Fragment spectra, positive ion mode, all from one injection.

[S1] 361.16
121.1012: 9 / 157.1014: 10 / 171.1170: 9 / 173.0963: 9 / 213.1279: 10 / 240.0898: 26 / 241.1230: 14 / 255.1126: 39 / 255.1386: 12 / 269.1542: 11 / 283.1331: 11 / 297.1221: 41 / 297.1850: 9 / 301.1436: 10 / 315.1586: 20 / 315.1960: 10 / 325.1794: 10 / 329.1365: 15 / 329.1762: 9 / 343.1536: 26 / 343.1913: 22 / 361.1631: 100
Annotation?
Fragments with one fitting formula: 171.1170 C13H15+, 121.1012 C9H13+. Observed at 474 s.

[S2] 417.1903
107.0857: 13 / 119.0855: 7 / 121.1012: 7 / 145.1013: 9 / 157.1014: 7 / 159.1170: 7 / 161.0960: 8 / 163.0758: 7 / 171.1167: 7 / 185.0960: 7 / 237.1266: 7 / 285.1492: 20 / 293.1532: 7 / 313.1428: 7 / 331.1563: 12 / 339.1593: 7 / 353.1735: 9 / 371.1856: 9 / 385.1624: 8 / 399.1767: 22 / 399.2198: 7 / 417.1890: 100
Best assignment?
Fragments with one fitting formula: 171.1167 C13H15+, 159.1170 C12H15+, 121.1012 C9H13+, 119.0855 C9H11+, 107.0857 C8H11+. Observed at 479 s.

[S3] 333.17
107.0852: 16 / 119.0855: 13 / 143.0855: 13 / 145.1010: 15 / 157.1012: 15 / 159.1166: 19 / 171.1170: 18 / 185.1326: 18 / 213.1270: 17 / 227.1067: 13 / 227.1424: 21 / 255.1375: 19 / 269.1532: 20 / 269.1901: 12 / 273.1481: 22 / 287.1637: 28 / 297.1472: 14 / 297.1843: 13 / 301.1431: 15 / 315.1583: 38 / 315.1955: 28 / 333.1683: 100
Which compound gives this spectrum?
Fragments with one fitting formula: 171.1170 C13H15+, 159.1166 C12H15+, 143.0855 C11H11+, 119.0855 C9H11+, 107.0852 C8H11+. Observed at 495 s.

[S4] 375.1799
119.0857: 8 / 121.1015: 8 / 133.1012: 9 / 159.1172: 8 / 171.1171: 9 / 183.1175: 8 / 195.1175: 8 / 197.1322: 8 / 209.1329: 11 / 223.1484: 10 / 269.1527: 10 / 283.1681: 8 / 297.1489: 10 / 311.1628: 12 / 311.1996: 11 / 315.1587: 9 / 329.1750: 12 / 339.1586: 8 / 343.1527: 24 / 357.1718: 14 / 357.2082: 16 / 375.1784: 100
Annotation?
Fragments with one fitting formula: 171.1171 C13H15+, 159.1172 C12H15+, 133.1012 C10H13+, 121.1015 C9H13+, 119.0857 C9H11+. Observed at 491 s.

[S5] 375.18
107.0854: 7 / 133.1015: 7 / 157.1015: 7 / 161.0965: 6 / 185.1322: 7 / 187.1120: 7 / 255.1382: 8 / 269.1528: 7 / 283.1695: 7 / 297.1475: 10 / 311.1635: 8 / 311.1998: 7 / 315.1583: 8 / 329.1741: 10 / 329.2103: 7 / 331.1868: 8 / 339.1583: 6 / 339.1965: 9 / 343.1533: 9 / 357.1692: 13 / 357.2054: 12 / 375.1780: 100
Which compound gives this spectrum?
Fragments with one fitting formula: 133.1015 C10H13+, 107.0854 C8H11+. Observed at 504 s.

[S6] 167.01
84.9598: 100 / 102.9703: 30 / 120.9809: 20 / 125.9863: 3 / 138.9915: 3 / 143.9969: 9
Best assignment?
Reads as calcium adduct ion (CaC3H8N2O2Na+). Observed at 492 s.

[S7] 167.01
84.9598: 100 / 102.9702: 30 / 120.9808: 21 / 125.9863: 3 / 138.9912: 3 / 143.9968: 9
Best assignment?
Reads as calcium adduct ion (CaC3H8N2O2Na+). Observed at 503 s.

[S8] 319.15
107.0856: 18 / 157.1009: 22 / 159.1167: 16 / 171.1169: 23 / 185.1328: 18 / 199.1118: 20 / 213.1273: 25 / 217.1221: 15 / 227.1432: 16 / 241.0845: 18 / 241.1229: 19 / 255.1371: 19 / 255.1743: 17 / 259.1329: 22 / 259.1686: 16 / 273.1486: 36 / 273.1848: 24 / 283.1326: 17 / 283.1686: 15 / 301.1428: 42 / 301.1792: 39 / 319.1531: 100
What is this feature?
Fragments with one fitting formula: 159.1167 C12H15+, 107.0856 C8H11+. Observed at 478 s.

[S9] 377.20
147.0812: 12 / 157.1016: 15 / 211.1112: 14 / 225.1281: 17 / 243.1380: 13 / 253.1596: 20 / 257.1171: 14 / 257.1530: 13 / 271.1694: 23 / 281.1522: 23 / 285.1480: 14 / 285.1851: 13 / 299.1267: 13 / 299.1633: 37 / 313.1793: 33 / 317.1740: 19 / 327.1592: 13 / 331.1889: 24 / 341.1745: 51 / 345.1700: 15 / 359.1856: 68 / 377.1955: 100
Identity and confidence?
Unassigned. Observed at 503 s.

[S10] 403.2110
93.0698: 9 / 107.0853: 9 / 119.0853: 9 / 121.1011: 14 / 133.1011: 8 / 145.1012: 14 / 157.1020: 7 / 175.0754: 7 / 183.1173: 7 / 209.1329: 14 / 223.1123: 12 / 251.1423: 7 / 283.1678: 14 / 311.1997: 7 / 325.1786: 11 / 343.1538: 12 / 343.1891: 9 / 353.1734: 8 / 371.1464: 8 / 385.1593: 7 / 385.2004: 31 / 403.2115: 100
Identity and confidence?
Fragments with one fitting formula: 133.1011 C10H13+, 121.1011 C9H13+, 119.0853 C9H11+, 107.0853 C8H11+, 93.0698 C7H9+. Observed at 514 s.

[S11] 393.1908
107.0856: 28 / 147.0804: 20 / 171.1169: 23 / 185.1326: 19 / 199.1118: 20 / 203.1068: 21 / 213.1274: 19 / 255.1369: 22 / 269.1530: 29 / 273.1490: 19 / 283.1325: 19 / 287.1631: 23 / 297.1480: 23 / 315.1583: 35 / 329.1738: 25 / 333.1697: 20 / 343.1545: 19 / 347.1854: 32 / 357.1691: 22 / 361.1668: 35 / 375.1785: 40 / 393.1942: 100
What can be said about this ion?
Fragments with one fitting formula: 171.1169 C13H15+, 107.0856 C8H11+. Observed at 496 s.

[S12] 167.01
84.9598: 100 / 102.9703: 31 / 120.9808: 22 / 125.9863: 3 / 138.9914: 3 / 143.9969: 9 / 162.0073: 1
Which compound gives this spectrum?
Reads as calcium adduct ion (CaC3H8N2O2Na+). Observed at 486 s.

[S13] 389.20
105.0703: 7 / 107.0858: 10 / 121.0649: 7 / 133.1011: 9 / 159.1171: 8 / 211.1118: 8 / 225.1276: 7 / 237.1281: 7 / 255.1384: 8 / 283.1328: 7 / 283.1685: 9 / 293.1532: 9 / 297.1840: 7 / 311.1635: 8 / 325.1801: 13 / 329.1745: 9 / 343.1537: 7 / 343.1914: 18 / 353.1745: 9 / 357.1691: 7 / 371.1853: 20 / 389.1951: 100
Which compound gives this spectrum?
Fragments with one fitting formula: 159.1171 C12H15+, 133.1011 C10H13+, 121.0649 C8H9O+, 107.0858 C8H11+, 105.0703 C8H9+. Observed at 473 s.

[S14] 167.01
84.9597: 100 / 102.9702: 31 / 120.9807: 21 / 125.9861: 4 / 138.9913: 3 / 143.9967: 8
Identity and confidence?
Reads as calcium adduct ion (CaC3H8N2O2Na+). Observed at 509 s.

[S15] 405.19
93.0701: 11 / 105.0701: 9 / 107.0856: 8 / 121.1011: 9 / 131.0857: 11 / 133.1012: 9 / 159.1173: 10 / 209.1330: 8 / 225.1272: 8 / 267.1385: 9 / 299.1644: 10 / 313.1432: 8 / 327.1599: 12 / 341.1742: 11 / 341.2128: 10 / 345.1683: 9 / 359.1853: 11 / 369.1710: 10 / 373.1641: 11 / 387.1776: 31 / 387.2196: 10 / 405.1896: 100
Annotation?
Fragments with one fitting formula: 159.1173 C12H15+, 133.1012 C10H13+, 131.0857 C10H11+, 121.1011 C9H13+, 107.0856 C8H11+, 105.0701 C8H9+, 93.0701 C7H9+. Observed at 493 s.

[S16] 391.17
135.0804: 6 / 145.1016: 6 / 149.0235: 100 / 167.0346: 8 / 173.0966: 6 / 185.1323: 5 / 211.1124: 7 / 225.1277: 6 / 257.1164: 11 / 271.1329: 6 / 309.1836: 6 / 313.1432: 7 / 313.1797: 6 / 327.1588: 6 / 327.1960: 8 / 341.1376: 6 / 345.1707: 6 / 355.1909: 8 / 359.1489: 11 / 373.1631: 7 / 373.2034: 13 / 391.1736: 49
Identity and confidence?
Fragments with one fitting formula: 135.0804 C9H11O+. Observed at 479 s.

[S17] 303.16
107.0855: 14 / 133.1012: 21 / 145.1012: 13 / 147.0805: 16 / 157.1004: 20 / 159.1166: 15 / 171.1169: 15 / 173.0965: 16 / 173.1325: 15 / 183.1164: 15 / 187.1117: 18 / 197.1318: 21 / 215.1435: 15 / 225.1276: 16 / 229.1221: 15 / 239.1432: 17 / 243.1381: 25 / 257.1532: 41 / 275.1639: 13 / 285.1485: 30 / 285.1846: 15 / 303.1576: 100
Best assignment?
Fragments with one fitting formula: 173.1325 C13H17+, 171.1169 C13H15+, 159.1166 C12H15+, 133.1012 C10H13+, 107.0855 C8H11+. Observed at 501 s.

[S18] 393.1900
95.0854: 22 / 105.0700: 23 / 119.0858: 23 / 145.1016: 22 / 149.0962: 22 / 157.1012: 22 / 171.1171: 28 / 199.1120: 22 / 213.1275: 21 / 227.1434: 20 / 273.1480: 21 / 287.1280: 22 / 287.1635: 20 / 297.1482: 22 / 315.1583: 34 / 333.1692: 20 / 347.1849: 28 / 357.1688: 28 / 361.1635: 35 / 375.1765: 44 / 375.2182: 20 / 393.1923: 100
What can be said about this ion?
Fragments with one fitting formula: 171.1171 C13H15+, 149.0962 C10H13O+, 119.0858 C9H11+, 105.0700 C8H9+, 95.0854 C7H11+. Observed at 507 s.

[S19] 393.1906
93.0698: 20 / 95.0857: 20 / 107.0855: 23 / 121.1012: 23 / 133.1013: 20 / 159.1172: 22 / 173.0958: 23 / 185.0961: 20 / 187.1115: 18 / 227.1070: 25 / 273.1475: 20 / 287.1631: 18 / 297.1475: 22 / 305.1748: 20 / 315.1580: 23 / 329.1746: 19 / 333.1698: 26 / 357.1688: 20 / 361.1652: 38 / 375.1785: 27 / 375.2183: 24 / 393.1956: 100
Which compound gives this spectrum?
Fragments with one fitting formula: 159.1172 C12H15+, 133.1013 C10H13+, 121.1012 C9H13+, 107.0855 C8H11+, 95.0857 C7H11+, 93.0698 C7H9+. Observed at 517 s.

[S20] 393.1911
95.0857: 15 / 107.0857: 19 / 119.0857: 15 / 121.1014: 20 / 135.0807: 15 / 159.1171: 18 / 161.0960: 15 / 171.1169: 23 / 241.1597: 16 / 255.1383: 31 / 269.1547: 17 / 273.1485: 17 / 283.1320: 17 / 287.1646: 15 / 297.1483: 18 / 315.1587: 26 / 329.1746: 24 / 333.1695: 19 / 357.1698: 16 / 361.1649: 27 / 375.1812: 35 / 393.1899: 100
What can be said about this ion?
Fragments with one fitting formula: 171.1169 C13H15+, 159.1171 C12H15+, 135.0807 C9H11O+, 121.1014 C9H13+, 119.0857 C9H11+, 107.0857 C8H11+, 95.0857 C7H11+. Observed at 477 s.

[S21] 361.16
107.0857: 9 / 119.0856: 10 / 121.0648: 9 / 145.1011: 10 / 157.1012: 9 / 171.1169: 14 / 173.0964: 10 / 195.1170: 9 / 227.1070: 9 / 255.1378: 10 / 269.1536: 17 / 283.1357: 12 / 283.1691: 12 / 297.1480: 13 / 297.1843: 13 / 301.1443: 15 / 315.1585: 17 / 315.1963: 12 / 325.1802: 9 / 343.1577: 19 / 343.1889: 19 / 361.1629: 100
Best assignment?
Reads as calcium adduct ion (CaC15H31NO4S+). Observed at 481 s.

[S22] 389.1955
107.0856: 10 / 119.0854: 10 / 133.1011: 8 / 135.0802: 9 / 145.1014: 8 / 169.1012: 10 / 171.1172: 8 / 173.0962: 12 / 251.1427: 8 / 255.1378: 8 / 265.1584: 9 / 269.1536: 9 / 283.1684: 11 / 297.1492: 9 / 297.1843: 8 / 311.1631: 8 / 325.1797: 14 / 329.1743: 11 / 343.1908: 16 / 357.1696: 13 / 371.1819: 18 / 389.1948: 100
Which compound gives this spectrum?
Fragments with one fitting formula: 171.1172 C13H15+, 169.1012 C13H13+, 133.1011 C10H13+, 119.0854 C9H11+, 107.0856 C8H11+. Observed at 509 s.

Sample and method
Source given for the study: environmental samples
Acquired on: Q Exactive
Latitude and longitude as deposited: 34.85 N, 121.41 W
Material: seawater dissolved organic matter
Method: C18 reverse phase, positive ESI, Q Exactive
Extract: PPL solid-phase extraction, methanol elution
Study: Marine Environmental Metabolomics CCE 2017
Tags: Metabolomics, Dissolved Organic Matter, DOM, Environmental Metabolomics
